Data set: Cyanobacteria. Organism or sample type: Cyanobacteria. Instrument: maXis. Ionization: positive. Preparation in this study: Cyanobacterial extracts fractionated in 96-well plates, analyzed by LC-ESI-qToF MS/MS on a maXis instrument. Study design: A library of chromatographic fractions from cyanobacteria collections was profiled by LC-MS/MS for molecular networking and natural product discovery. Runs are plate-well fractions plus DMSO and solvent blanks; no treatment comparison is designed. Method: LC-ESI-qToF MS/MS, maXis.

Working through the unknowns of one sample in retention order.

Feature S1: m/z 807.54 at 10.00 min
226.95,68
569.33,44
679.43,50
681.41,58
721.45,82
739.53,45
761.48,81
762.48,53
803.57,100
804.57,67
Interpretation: Ion formula probably C44H81KO8P+. Another ion of the same compound would help confirm this.

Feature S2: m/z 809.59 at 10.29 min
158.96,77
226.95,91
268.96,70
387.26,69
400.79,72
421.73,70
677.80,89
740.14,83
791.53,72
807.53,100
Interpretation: Ion formula probably C50H81O8+. Another ion of the same compound would help confirm this.

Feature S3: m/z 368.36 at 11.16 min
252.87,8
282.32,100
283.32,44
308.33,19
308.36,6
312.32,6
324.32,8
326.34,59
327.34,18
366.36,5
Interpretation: Ion formula probably C23H46NO2+. Confidence 0.78.

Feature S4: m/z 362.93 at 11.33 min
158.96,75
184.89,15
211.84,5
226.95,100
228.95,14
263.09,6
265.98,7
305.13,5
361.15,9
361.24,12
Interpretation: Likely inorganic or metal-containing ion. Confidence 0.80.

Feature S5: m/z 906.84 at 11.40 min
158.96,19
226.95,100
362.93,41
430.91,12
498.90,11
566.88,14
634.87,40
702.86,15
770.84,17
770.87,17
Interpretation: Ion formula probably C57H112NO6+. A better scan would help confirm this.

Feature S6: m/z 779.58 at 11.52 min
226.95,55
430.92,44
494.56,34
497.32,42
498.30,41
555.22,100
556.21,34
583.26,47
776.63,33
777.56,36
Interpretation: Ion formula probably C42H84O10P+. A better scan would help confirm this.

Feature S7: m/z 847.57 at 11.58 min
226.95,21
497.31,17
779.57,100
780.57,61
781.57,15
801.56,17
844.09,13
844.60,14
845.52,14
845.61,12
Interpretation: Ion formula probably C43H85NaO12P+. Another ion of the same compound would help confirm this.

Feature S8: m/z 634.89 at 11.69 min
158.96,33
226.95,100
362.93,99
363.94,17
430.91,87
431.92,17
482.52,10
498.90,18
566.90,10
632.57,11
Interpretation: Likely inorganic or metal-containing ion. Confidence 0.80.

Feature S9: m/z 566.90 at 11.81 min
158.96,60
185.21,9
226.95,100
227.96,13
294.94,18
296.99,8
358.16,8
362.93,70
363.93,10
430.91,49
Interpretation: Likely inorganic or metal-containing ion. Confidence 0.80.

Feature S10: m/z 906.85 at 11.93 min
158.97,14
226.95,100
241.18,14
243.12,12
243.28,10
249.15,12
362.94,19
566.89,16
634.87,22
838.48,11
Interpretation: Ion formula probably C57H112NO6+.

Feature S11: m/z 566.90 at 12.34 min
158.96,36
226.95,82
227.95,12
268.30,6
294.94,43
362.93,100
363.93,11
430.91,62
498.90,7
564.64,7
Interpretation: Likely inorganic or metal-containing ion. Confidence 0.80.
